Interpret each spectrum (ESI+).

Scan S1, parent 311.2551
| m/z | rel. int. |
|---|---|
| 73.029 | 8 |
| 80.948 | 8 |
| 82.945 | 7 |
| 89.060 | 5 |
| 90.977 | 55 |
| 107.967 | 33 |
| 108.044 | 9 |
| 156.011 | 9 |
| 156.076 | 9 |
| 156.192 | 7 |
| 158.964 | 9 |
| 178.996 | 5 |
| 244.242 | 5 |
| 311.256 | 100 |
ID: Composition C17H36NaO3+; not identified further. This ion alone may not settle the call. RT = 4.7 min

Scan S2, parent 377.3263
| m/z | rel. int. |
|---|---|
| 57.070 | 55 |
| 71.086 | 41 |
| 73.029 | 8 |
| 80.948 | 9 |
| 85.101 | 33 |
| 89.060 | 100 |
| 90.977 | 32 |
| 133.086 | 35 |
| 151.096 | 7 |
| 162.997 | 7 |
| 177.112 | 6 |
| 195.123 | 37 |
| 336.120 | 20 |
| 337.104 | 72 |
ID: Best ion formula, uncertain: C21H45O5+. A better scan would help confirm this. RT = 4.7 min.
Fragment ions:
  57.070: C4H9+
  71.086: C5H11+
  73.029: C3H5O2+
  85.101: C6H13+
  151.096: C6H15O4+
  195.123: C8H19O5+

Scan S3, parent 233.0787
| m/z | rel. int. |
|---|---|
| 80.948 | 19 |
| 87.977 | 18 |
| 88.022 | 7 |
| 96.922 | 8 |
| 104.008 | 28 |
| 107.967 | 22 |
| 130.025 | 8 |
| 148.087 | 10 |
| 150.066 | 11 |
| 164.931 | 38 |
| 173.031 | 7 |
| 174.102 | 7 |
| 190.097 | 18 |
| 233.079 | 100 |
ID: Composition C11H14NaO4+; not identified further. This ion alone may not settle the call. RT = 4.7 min

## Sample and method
Species: Homo sapiens
MS platform: Q Exactive
Sample: method: C18 reverse phase, positive ESI, Q Exactive; run type: standard; extract: ethanol-water (9:1)
Keywords: SEED, untargeted metabolomics, fecal
